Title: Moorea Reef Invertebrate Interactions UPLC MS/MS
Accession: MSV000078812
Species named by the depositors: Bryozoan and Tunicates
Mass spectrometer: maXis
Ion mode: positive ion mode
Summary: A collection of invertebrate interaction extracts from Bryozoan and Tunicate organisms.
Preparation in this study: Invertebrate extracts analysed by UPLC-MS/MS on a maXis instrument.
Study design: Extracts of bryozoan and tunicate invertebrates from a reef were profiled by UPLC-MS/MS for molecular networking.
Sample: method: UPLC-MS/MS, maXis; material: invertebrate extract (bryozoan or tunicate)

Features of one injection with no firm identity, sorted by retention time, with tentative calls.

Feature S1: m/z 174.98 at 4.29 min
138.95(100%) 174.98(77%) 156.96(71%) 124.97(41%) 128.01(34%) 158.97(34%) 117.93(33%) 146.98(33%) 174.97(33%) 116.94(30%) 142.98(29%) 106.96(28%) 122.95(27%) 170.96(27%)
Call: Reads as inorganic or metal-containing ion.

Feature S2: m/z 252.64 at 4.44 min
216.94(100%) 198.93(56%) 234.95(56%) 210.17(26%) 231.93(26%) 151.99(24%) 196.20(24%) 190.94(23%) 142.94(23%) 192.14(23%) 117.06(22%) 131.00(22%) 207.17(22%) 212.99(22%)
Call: Reads as inorganic or metal-containing ion.

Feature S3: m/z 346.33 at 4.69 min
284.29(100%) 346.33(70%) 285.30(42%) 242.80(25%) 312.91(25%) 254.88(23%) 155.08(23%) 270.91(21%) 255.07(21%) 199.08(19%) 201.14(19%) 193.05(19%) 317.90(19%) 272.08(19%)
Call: Tentative composition C20H44NO3+. A better scan would help confirm this.

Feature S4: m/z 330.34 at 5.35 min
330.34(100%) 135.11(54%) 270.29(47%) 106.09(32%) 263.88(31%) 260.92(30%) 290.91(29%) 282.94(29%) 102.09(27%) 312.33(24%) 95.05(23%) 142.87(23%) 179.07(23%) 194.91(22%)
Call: Tentative composition C20H44NO2+. A better scan would help confirm this.

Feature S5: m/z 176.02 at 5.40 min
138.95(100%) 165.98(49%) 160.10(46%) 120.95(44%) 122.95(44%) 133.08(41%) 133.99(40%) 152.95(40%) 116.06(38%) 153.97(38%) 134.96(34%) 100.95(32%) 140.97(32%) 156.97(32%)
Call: Reads as inorganic or metal-containing ion.

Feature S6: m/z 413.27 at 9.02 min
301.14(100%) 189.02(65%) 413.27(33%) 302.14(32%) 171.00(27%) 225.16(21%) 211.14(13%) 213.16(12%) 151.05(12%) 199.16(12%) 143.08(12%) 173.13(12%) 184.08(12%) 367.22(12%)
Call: Tentatively Diisooctyl phthalate, CC(C)CCCCCOC(=O)c1ccccc1C(=O)OCCCCCC(C)C or a related isomer (C24H38O4, [M+Na]+). Likely class: Benzene and substituted derivatives.
Candidates for C24H38O4 [M+Na]+, with the chance of each: Diisooctyl phthalate, CC(C)CCCCCOC(=O)c1ccccc1C(=O)OCCCCCC(C)C, p=0.34; Dioctyl Phthalate, CCCCCCCCOC(=O)c1ccccc1C(=O)OCCCCCCCC, p=0.13; CCCCCCC(C)OC(=O)c1ccccc1C(=O)OC(C)CCCCCC, p=0.05; none of these, p=0.48

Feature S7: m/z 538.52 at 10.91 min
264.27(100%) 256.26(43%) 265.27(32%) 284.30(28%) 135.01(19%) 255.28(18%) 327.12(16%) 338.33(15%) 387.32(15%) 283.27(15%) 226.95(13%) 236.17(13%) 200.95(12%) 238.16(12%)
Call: Probably Cer 34:1;O2, C34H67NO3, as [M+H]+.

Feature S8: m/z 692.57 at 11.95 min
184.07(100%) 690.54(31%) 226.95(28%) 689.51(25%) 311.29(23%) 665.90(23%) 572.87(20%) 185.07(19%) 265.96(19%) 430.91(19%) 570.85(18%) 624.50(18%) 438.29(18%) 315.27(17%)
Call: Reads as inorganic or metal-containing ion.

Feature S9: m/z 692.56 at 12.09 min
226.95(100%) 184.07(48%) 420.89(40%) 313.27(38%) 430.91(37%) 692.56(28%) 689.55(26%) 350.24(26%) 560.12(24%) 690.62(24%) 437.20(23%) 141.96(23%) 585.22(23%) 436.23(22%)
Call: Reads as inorganic or metal-containing ion.

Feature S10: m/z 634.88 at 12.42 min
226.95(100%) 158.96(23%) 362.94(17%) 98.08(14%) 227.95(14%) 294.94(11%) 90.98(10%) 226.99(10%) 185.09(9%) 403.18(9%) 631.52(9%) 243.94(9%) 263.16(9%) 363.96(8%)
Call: Reads as inorganic or metal-containing ion.

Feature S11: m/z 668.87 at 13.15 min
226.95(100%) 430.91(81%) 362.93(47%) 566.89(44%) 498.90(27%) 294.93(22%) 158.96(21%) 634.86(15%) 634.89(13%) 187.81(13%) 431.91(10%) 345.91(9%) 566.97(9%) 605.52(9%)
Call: Reads as inorganic or metal-containing ion.

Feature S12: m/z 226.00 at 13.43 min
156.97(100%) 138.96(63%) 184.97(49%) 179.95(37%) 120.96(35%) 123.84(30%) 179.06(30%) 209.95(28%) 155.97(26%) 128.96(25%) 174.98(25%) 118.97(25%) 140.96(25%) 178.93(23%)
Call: Reads as inorganic or metal-containing ion.

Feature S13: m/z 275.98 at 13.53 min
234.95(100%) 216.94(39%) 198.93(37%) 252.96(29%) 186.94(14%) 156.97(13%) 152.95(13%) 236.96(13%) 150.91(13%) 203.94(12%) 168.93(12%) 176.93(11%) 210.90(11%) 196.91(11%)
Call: Reads as inorganic or metal-containing ion.

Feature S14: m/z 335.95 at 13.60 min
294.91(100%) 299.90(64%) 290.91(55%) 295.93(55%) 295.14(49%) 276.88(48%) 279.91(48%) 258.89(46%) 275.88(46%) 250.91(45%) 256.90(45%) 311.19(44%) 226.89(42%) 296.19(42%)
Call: Reads as inorganic or metal-containing ion.

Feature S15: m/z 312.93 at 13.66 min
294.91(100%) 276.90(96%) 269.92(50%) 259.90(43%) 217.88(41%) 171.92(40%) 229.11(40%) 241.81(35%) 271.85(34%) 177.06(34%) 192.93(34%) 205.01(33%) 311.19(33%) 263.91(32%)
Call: Reads as inorganic or metal-containing ion.

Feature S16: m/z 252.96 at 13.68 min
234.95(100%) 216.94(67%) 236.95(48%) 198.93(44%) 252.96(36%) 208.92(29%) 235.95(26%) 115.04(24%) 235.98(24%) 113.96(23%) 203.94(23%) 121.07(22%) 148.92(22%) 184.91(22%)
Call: Reads as inorganic or metal-containing ion.

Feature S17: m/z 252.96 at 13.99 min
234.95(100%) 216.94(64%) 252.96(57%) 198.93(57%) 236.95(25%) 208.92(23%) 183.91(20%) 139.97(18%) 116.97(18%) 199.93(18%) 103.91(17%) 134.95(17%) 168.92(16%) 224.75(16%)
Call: Reads as inorganic or metal-containing ion.
